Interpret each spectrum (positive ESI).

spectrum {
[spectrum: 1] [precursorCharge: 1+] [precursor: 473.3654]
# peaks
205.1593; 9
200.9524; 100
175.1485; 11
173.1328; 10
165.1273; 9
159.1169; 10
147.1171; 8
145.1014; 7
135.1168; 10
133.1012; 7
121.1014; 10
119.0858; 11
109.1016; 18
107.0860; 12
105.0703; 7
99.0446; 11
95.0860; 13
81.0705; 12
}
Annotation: By mass alone: 173.1328 C13H17+, 159.1169 C12H15+, 147.1171 C11H15+, 145.1014 C11H13+, 135.1168 C10H15+, 133.1012 C10H13+, 121.1014 C9H13+, 119.0858 C9H11+, 109.1016 C8H13+, 107.0860 C8H11+, 105.0703 C8H9+, 99.0446 C5H7O2+, 95.0860 C7H11+, 81.0705 C6H9+. RT = 475 s

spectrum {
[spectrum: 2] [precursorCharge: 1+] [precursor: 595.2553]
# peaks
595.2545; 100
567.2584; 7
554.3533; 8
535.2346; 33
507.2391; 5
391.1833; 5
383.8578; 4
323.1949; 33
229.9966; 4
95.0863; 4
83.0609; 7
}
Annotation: Ion formula probably C34H35N4O6+. RT = 479 s

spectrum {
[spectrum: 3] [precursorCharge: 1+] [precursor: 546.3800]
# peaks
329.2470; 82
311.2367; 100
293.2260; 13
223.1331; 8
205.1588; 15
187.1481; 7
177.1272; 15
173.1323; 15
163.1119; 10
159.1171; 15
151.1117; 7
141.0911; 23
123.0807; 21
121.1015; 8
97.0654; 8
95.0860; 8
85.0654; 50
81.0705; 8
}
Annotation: Ion formula probably C32H52NO6+. RT = 483 s.
Assigned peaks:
- m/z 329.2470 C22H33O2+
- m/z 311.2367 C22H31O+
- m/z 293.2260 C22H29+
- m/z 223.1331 C13H19O3+
- m/z 205.1588 C14H21O+
- m/z 187.1481 C14H19+
- m/z 177.1272 C12H17O+
- m/z 173.1323 C13H17+
- m/z 163.1119 C11H15O+
- m/z 159.1171 C12H15+
- m/z 151.1117 C10H15O+
- m/z 141.0911 C8H13O2+
- m/z 123.0807 C8H11O+
- m/z 121.1015 C9H13+
- m/z 97.0654 C6H9O+
- m/z 95.0860 C7H11+
- m/z 85.0654 C5H9O+
- m/z 81.0705 C6H9+

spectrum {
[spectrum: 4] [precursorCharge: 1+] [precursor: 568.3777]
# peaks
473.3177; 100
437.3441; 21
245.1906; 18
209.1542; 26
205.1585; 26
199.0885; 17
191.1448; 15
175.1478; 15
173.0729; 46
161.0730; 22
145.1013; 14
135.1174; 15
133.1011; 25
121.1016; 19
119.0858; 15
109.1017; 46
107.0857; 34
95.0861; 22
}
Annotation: By mass alone: 145.1013 C11H13+, 135.1174 C10H15+, 133.1011 C10H13+, 121.1016 C9H13+, 119.0858 C9H11+, 109.1017 C8H13+, 107.0857 C8H11+, 95.0861 C7H11+. Tentative formulas, best first: C31H55NO6P+ (92% of fragment height). RT = 498 s

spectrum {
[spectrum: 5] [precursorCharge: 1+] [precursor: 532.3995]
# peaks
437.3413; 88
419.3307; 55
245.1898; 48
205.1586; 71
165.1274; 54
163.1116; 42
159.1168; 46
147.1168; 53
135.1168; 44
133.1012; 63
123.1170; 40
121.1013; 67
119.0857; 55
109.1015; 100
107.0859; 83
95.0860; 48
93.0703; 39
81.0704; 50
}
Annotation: Tentatively Alisol B 23-acetate, CC(=O)OC(CC(C)C1=C2CC(O)C3C4(C)CCC(=O)C(C)(C)C4CCC3(C)C2(C)CC1)C1OC1(C)C or a related isomer (C32H50O5, [M+NH4]+). Likely class: Prenol lipids. RT = 500 s.
Possible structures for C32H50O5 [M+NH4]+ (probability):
- Alisol B 23-acetate, CC(=O)OC(CC(C)C1=C2CC(O)C3C4(C)CCC(=O)C(C)(C)C4CCC3(C)C2(C)CC1)C1OC1(C)C, p=0.25
- other, p=0.75
Assigned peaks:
- m/z 437.3413 C30H45O2+
- m/z 419.3307 C30H43O+
- m/z 245.1898 C17H25O+
- m/z 205.1586 C14H21O+
- m/z 165.1274 C11H17O+
- m/z 163.1116 C11H15O+
- m/z 159.1168 C12H15+
- m/z 147.1168 C11H15+
- m/z 135.1168 C10H15+
- m/z 133.1012 C10H13+
- m/z 123.1170 C9H15+
- m/z 121.1013 C9H13+
- m/z 119.0857 C9H11+
- m/z 109.1015 C8H13+
- m/z 107.0859 C8H11+
- m/z 95.0860 C7H11+
- m/z 93.0703 C7H9+
- m/z 81.0704 C6H9+

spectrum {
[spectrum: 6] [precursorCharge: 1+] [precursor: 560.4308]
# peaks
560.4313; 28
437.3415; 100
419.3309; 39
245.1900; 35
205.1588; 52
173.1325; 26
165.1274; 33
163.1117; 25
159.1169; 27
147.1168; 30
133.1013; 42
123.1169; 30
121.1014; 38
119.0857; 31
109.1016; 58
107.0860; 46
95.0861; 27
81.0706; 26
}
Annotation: Ion formula probably C34H58NO5+. RT = 500 s.
Assigned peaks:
- m/z 560.4313 precursor
- m/z 245.1900 C17H25O+
- m/z 205.1588 C14H21O+
- m/z 173.1325 C13H17+
- m/z 165.1274 C11H17O+
- m/z 163.1117 C11H15O+
- m/z 159.1169 C12H15+
- m/z 147.1168 C11H15+
- m/z 133.1013 C10H13+
- m/z 123.1169 C9H15+
- m/z 121.1014 C9H13+
- m/z 119.0857 C9H11+
- m/z 109.1016 C8H13+
- m/z 107.0860 C8H11+
- m/z 95.0861 C7H11+
- m/z 81.0706 C6H9+

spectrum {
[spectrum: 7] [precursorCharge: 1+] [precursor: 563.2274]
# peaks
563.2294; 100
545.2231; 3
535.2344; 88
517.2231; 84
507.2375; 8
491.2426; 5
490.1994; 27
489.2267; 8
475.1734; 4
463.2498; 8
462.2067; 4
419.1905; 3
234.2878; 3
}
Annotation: Mass differences fit CO to 535.2344, CH2O2 to 517.2231. Tentative formulas, best first: C32H35O9+ (83% of fragment height). The first would be C32H34O9 as [M+H]+. Under C32H35O9+: fragments: 535.2344 C31H35O8+, 517.2231 C31H33O7+, 507.2375 C30H35O7+, 491.2426 C30H35O6+, 489.2267 C30H33O6+, 463.2498 C29H35O5+. RT = 503 s

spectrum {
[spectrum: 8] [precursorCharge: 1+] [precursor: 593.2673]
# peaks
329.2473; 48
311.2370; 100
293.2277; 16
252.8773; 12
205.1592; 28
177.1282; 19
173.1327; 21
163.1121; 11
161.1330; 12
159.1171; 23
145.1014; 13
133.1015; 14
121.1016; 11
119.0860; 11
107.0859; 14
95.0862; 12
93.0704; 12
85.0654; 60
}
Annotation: By mass alone: 173.1327 C13H17+, 163.1121 C11H15O+, 161.1330 C12H17+, 159.1171 C12H15+, 145.1014 C11H13+, 133.1015 C10H13+, 121.1016 C9H13+, 119.0860 C9H11+, 107.0859 C8H11+, 95.0862 C7H11+, 93.0704 C7H9+, 85.0654 C5H9O+. Tentative formulas, best first: C24H41N4O13+ (96% of fragment height). RT = 509 s

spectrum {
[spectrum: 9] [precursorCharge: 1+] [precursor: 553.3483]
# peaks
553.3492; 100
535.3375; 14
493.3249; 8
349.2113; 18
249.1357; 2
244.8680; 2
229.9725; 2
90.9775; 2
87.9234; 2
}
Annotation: Mass differences fit H2O to 535.3375. Tentative formulas, best first: C27H50N2NaO8+ (69% of fragment height). RT = 509 s

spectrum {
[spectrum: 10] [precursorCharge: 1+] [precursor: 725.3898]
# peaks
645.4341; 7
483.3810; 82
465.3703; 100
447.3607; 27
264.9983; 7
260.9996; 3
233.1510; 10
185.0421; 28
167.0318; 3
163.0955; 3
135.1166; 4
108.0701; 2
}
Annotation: Ion formula probably C36H62NaO11S+. RT = 523 s.
Assigned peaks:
- m/z 645.4341 C36H62NaO8+
- m/z 483.3810 C30H52NaO3+
- m/z 465.3703 C30H50NaO2+
- m/z 447.3607 C30H48NaO+
- m/z 233.1510 C13H22NaO2+

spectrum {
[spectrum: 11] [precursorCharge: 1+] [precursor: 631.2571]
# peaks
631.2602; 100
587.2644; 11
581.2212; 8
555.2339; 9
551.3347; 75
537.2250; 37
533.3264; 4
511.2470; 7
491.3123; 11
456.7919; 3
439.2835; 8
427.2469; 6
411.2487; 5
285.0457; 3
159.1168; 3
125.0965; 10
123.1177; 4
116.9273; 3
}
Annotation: By mass alone: 125.0965 C8H13O+, 123.1177 C9H15+. RT = 527 s

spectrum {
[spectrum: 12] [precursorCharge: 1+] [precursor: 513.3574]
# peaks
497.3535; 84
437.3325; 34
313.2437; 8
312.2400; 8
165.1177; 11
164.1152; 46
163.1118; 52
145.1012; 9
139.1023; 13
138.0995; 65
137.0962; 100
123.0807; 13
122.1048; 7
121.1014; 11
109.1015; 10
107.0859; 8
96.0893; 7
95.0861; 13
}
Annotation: Ion formula C32H49O5+; adduct and structure open. Some main peaks are unassigned, so the spectrum may be mixed. RT = 528 s

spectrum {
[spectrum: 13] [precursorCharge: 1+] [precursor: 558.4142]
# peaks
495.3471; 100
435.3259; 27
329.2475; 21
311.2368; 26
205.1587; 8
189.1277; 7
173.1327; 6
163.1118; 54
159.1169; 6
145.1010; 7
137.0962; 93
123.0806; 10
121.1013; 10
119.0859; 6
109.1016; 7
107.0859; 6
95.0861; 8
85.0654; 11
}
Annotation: Likely formula C34H52O5 ([M+NH4]+, ion C34H56NO5+). RT = 530 s.
Assigned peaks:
- m/z 495.3471 C32H47O4+
- m/z 329.2475 C22H33O2+
- m/z 311.2368 C22H31O+
- m/z 205.1587 C14H21O+
- m/z 189.1277 C13H17O+
- m/z 173.1327 C13H17+
- m/z 163.1118 C11H15O+
- m/z 159.1169 C12H15+
- m/z 145.1010 C11H13+
- m/z 137.0962 C9H13O+
- m/z 123.0806 C8H11O+
- m/z 121.1013 C9H13+
- m/z 119.0859 C9H11+
- m/z 109.1016 C8H13+
- m/z 107.0859 C8H11+
- m/z 95.0861 C7H11+
- m/z 85.0654 C5H9O+

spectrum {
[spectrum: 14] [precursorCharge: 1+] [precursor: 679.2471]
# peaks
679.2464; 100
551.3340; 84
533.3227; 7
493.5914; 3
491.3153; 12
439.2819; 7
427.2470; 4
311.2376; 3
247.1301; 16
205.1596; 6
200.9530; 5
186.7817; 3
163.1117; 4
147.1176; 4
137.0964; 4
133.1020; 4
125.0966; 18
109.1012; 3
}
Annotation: By mass alone: 133.1020 C10H13+, 125.0966 C8H13O+. RT = 551 s

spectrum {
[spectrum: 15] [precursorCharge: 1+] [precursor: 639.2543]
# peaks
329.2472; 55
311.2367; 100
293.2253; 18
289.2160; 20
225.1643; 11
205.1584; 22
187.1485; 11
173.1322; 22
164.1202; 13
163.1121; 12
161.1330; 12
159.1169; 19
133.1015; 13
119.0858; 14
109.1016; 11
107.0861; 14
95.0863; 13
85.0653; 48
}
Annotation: By mass alone: 173.1322 C13H17+, 163.1121 C11H15O+, 161.1330 C12H17+, 159.1169 C12H15+, 133.1015 C10H13+, 119.0858 C9H11+, 109.1016 C8H13+, 107.0861 C8H11+, 95.0863 C7H11+, 85.0653 C5H9O+. Tentative formulas, best first: C36H40NaO9+ (100% of fragment height). RT = 552 s

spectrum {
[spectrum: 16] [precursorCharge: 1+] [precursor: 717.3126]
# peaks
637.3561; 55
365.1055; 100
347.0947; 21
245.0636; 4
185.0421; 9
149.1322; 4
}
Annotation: Mass differences fit SO3 to 637.3561. Tentative formulas, best first: C32H54NaO14S+ (100% of fragment height). The first would be C32H54O14S as [M+Na]+. RT = 638 s

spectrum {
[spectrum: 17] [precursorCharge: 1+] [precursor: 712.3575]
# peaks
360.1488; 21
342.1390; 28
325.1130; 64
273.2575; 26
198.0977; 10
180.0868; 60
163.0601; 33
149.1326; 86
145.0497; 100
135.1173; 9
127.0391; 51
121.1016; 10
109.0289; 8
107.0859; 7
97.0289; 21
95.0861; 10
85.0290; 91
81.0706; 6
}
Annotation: By mass alone: 149.1326 C11H17+, 135.1173 C10H15+, 127.0391 C6H7O3+, 121.1016 C9H13+, 109.0289 C6H5O2+, 107.0859 C8H11+, 97.0289 C5H5O2+, 95.0861 C7H11+, 85.0290 C4H5O2+, 81.0706 C6H9+. RT = 645 s

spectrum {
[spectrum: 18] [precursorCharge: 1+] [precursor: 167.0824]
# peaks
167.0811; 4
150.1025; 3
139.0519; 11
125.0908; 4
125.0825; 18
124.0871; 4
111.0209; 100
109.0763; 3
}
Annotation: Mass differences fit C2H4 to 139.0519, C4H8 to 111.0209. By mass alone: 125.0825 C5H9N4+. RT = 655 s

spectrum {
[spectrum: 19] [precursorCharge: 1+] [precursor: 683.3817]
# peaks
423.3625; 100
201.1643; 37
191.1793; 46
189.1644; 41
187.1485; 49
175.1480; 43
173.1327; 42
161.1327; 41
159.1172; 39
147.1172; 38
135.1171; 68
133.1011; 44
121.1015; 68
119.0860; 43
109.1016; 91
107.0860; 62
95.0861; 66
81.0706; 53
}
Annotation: By mass alone: 173.1327 C13H17+, 161.1327 C12H17+, 159.1172 C12H15+, 147.1172 C11H15+, 135.1171 C10H15+, 133.1011 C10H13+, 121.1015 C9H13+, 119.0860 C9H11+, 109.1016 C8H13+, 107.0860 C8H11+, 95.0861 C7H11+, 81.0706 C6H9+. Tentative formulas, best first: C39H55O10+ (100% of fragment height); C32H59O15+ (100% of fragment height). RT = 686 s

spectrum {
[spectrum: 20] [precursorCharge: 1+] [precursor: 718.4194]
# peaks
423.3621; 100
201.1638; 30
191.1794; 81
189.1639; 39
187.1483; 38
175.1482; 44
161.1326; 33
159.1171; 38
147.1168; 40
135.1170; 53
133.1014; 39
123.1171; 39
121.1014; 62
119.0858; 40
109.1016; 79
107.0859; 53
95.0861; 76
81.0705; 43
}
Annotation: Likely formula C36H60O11S ([M+NH4]+, ion C36H64NO11S+). RT = 690 s.
Assigned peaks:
- m/z 423.3621 C30H47O+
- m/z 201.1638 C15H21+
- m/z 191.1794 C14H23+
- m/z 189.1639 C14H21+
- m/z 187.1483 C14H19+
- m/z 175.1482 C13H19+
- m/z 161.1326 C12H17+
- m/z 159.1171 C12H15+
- m/z 147.1168 C11H15+
- m/z 135.1170 C10H15+
- m/z 133.1014 C10H13+
- m/z 123.1171 C9H15+
- m/z 121.1014 C9H13+
- m/z 119.0858 C9H11+
- m/z 109.1016 C8H13+
- m/z 107.0859 C8H11+
- m/z 95.0861 C7H11+
- m/z 81.0705 C6H9+

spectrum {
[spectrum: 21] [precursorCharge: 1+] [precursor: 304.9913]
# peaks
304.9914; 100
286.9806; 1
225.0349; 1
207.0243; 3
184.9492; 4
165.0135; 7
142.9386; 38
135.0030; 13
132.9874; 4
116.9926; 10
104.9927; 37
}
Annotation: Mass differences fit C6H10O5 to 142.9386. Tentative formulas, best first: C7H14O7PS2+ (100% of fragment height). RT = 729 s

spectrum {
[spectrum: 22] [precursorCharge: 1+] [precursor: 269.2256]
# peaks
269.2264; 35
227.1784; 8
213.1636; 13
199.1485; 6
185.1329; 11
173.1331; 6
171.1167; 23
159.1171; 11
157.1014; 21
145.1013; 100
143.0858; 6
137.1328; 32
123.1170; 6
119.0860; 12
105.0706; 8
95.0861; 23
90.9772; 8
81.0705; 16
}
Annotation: Ion formula probably C20H29+. RT = 731 s.
Assigned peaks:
- m/z 269.2264 precursor
- m/z 213.1636 C16H21+
- m/z 199.1485 C15H19+
- m/z 185.1329 C14H17+
- m/z 173.1331 C13H17+
- m/z 171.1167 C13H15+
- m/z 159.1171 C12H15+
- m/z 157.1014 C12H13+
- m/z 145.1013 C11H13+
- m/z 143.0858 C11H11+
- m/z 137.1328 C10H17+
- m/z 123.1170 C9H15+
- m/z 119.0860 C9H11+
- m/z 105.0706 C8H9+
- m/z 95.0861 C7H11+
- m/z 81.0705 C6H9+

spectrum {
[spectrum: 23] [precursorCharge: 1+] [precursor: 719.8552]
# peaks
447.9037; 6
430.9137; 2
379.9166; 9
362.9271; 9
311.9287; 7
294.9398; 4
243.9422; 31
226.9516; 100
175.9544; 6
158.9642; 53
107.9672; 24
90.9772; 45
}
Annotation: Likely salt cluster ion: C9H9NO21Na11+. RT = 842 s

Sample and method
Species: Stachytarpheta cayennensis
Instrument: Q Exactive
Extract: methanol-water (4:1)
Material: plant
Latitude and longitude as deposited: 21.64 N, 158.07 W
Method: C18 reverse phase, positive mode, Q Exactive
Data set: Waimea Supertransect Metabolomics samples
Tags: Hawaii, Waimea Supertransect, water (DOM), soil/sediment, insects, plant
